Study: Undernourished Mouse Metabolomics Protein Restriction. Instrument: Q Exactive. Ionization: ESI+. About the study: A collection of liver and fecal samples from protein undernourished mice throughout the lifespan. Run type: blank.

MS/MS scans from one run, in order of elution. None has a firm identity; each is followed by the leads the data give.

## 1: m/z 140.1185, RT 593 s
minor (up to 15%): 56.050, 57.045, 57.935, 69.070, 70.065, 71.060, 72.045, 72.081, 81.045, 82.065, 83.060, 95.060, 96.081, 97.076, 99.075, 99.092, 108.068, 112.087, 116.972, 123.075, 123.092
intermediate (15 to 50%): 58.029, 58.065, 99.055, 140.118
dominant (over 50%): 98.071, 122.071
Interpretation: Ion C7H14N3+, likely [M+H]+ of C7H13N3; structure open. Confidence 0.88.
Assigned peaks: 56.050 C3H6N+ (C4H8N2 lost); 57.045 C2H5N2+ (C5H9N lost); 58.065 C3H8N+ (C4H6N2 lost); 70.065 C4H8N+ (C3H6N2 lost); 71.060 C3H7N2+ (C4H7N lost); 81.045 C4H5N2+ (C3H9N lost); 82.065 C5H8N+ (C2H6N2 lost); 83.060 C4H7N2+ (C3H7N lost); 95.060 C5H7N2+ (C2H7N lost); 97.076 C5H9N2+ (C2H5N lost); 98.071 C4H8N3+ (C3H6 lost); 99.092 C5H11N2+ (C2H3N lost); 108.068 C6H8N2+•; 123.092 C7H11N2+ (NH3 lost); 140.118 precursor

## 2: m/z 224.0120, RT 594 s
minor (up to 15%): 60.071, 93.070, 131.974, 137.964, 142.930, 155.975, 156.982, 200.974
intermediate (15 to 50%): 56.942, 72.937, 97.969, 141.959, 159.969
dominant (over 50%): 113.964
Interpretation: Reads as inorganic or metal-containing ion. Confidence 0.80.

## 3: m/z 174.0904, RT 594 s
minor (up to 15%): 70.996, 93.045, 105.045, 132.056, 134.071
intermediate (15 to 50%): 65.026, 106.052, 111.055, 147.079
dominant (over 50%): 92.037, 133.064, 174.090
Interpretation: Losses from the precursor: HCN to 147.079. No formula scored well. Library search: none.

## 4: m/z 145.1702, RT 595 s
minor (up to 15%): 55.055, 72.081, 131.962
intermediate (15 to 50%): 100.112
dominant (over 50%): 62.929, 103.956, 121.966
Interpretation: Ion C8H21N2+, likely [M+H]+ of C8H20N2; structure open. Some main peaks are unassigned, so the spectrum may be mixed.

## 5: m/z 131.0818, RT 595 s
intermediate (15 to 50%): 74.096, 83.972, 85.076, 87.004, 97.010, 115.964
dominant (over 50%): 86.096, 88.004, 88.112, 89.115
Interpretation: Ion formula C5H11N2O2+; adduct and structure open. This scan alone may not settle the call. Some main peaks are unassigned, so the spectrum may be mixed.

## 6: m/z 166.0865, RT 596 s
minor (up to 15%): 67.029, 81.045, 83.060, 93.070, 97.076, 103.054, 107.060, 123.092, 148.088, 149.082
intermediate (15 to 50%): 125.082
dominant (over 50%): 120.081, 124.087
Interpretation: [M+H]+ of C9H11NO2, probably Phenylalanine, NC(Cc1ccccc1)C(=O)O.
